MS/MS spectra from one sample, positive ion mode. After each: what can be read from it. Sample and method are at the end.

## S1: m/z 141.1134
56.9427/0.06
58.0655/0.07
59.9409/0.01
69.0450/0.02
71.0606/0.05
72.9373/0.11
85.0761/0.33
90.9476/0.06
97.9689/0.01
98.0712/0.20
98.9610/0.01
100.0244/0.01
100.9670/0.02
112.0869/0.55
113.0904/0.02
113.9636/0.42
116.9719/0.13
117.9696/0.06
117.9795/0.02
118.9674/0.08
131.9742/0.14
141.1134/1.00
Peaks explained: 112.0869 C5H10N3+, 98.0712 C4H8N3+, 85.0761 C4H9N2+, 71.0606 C3H7N2+, 58.0655 C3H8N+. Tentatively 1,3,5,7-tetrazatricyclo[5.1.1.13,5]decane, C1N2CN1CN1CN(C1)C2 or a related isomer (C6H12N4, [M+H]+). RT = 18 s.
Chance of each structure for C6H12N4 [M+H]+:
  0.30 Methenamine, C1N2CN3CN1CN(C2)C3
  0.08 1,3,5,7-tetrazatricyclo[5.1.1.13,5]decane, C1N2CN1CN1CN(C1)C2
  0.62 none of these

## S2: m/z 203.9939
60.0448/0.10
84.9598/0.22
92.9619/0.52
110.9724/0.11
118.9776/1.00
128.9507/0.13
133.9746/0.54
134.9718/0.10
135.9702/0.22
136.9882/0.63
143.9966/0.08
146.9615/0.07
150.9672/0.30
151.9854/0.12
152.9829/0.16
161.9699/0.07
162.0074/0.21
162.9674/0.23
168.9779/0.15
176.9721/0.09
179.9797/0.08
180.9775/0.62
Reads as inorganic or metal-containing ion. RT = 19 s

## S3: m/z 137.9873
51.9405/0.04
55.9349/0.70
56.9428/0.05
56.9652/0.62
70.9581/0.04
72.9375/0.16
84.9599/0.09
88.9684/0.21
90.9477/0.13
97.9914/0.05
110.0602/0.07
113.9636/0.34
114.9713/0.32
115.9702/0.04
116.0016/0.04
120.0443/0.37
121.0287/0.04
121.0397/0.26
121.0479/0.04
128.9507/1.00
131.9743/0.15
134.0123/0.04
Reads as inorganic or metal-containing ion. RT = 21 s

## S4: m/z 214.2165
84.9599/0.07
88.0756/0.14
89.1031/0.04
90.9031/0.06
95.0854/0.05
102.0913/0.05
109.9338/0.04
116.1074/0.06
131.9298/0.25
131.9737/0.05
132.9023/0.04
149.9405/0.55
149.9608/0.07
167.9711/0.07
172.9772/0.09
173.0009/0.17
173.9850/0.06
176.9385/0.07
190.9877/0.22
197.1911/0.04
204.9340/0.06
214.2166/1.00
Tentative composition C13H28NO+. The call may need more than this one scan. Much of the strong signal is not assigned to this ion. RT = 36 s

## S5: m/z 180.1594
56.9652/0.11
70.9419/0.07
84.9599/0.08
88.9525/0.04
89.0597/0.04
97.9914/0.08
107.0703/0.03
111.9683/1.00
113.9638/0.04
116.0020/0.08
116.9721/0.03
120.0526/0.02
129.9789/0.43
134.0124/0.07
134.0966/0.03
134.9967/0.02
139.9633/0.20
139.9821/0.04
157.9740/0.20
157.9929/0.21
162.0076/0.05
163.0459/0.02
Reads as inorganic or metal-containing ion. RT = 37 s

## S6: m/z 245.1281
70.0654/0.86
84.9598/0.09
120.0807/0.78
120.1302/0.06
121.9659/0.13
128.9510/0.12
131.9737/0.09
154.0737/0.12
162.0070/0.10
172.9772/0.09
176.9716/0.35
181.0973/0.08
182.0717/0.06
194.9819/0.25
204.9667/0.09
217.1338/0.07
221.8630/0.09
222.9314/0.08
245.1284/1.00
Assigned ions: 217.1338 C13H17N2O+, 181.0973 C9H13N2O2+, 120.0807 C8H10N+, 70.0654 C4H8N+. Tentatively cyclo(L-Phe-D-Pro), O=C1NC(Cc2ccccc2)C(=O)N2CCCC12 or a related isomer (C14H16N2O2, [M+H]+). Class: Carboxylic acids and derivatives. RT = 29 s.
Chance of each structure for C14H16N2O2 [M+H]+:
  0.39 cyclo(L-Phe-D-Pro), O=C1NC(Cc2ccccc2)C(=O)N2CCCC12
  0.61 none of these

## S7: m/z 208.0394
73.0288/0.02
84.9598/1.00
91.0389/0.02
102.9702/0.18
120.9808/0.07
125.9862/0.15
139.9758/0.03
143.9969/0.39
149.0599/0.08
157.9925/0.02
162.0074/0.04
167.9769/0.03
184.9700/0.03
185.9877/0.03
Reads as calcium adduct ion (CaC7H10N3O2+). RT = 36 s

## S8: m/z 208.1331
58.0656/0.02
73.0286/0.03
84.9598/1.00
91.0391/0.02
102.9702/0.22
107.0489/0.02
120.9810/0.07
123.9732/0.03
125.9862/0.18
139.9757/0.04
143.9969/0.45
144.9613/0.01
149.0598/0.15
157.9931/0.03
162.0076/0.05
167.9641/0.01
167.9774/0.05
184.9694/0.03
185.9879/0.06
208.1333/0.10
Losses from the precursor: C3H9N to 149.0598. Tentative composition C12H18NO2+. Much of the strong signal is not assigned to this ion. RT = 35 s

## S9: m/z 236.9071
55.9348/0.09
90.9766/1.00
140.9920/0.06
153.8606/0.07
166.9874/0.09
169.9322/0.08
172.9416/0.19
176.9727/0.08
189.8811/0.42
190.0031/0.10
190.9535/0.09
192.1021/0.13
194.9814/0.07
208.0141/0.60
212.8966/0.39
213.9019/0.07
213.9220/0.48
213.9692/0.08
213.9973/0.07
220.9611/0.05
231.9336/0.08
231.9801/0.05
Reads as inorganic or metal-containing ion. A better scan would help confirm this. RT = 25 s

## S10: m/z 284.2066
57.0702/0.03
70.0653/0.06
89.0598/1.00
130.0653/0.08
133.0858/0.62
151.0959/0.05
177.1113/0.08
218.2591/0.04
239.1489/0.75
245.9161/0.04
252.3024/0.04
Losses from the precursor: C2H7N to 239.1489. Fragments: 239.1489 C10H23O6+, 151.0959 C6H15O4+, 133.0858 C6H13O3+, 89.0598 C4H9O2+. [M+NH4]+ of C12H26O6; best candidate, uncertain: 3,6,9,12,15-Pentaoxaheptadecan-1-ol, CCOCCOCCOCCOCCOCCO. Class: Organooxygen compounds. RT = 36 s.
Chance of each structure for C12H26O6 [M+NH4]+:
  0.54 3,6,9,12,15-Pentaoxaheptadecan-1-ol, CCOCCOCCOCCOCCOCCO
  0.46 none of these

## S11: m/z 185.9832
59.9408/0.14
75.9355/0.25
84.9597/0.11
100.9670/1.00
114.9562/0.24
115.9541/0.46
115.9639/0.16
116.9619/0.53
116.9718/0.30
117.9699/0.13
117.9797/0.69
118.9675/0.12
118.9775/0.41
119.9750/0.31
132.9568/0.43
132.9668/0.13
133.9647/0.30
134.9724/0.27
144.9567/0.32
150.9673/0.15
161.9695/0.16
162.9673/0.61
Reads as inorganic or metal-containing ion. RT = 18 s

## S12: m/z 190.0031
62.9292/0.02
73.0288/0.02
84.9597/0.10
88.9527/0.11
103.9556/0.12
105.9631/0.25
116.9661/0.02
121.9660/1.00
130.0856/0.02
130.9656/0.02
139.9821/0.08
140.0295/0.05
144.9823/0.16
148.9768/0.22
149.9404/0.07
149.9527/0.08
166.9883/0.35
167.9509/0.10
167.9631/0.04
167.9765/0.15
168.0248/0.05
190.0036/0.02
Reads as inorganic or metal-containing ion. RT = 34 s

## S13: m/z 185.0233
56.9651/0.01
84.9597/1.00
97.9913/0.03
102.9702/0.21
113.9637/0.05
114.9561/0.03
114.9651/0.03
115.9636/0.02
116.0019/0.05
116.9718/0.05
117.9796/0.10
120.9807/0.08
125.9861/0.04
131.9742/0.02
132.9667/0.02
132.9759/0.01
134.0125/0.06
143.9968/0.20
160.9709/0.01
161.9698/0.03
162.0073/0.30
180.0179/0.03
Reads as calcium adduct ion (CaC5H9N2O3+). RT = 36 s

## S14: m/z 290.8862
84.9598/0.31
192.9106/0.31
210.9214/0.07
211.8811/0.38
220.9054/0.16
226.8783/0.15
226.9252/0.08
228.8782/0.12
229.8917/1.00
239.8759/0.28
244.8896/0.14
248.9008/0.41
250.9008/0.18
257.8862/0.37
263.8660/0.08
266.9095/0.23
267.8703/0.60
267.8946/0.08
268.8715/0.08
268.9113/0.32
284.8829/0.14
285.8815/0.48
Reads as inorganic or metal-containing ion. RT = 19 s

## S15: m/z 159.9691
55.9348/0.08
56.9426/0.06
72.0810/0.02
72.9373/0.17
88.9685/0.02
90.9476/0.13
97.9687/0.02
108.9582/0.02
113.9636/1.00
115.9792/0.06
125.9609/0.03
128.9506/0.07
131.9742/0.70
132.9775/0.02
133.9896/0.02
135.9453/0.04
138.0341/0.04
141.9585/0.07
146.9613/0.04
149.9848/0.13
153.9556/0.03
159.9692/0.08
Reads as inorganic or metal-containing ion. RT = 25 s

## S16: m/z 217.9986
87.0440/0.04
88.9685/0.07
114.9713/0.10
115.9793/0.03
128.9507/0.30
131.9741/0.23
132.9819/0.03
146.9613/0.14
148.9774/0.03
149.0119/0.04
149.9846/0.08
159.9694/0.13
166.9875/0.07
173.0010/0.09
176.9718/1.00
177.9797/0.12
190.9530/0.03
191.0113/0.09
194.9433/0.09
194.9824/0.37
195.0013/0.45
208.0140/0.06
Reads as inorganic or metal-containing ion. A better scan would help confirm this. RT = 20 s

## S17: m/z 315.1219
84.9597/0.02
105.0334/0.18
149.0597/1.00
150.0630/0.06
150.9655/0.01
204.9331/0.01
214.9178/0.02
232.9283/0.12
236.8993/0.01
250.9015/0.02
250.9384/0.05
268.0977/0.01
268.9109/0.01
Tentative composition C18H19O5+. Another ion of the same compound would help confirm this. RT = 33 s

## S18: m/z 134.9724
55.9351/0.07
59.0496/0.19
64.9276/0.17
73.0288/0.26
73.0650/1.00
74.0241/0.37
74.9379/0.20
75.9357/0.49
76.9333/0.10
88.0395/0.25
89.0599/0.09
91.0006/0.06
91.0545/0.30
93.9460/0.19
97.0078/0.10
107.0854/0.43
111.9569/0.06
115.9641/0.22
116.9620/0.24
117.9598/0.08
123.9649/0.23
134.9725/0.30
Reads as inorganic or metal-containing ion. RT = 20 s

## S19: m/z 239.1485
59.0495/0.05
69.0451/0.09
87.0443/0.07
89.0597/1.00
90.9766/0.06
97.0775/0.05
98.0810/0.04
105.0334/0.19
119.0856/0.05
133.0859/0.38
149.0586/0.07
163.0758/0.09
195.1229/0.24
Fragment formulas: 133.0859 C6H13O3+, 89.0597 C4H9O2+. [M+H]+ of C10H22O6, probably pentaethylene glycol, OCCOCCOCCOCCOCCO. Class: Organooxygen compounds. RT = 32 s.
Chance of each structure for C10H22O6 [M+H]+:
  0.75 pentaethylene glycol, OCCOCCOCCOCCOCCO
  0.25 none of these

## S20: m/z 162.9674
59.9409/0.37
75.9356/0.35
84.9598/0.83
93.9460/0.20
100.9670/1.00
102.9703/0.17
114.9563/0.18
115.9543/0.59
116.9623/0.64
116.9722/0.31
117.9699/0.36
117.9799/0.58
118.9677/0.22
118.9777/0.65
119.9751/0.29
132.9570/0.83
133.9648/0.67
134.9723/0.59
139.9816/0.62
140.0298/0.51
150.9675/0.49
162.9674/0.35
Reads as inorganic or metal-containing ion. RT = 19 s

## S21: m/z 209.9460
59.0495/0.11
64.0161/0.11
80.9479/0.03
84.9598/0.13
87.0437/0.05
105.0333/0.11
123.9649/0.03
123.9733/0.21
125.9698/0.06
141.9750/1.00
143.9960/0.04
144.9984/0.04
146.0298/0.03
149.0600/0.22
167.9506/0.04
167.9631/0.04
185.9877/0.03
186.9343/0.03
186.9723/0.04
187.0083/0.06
No confident formula. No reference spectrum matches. RT = 22 s

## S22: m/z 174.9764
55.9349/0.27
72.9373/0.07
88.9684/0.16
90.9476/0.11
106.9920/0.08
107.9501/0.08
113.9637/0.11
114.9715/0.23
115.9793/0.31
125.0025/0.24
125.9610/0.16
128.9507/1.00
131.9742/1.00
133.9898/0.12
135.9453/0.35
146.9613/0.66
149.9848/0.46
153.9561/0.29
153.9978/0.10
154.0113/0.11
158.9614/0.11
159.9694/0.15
Reads as inorganic or metal-containing ion. RT = 25 s

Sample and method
Instrument: Q Exactive
Run type: blank
Study: SEED - Fpr1
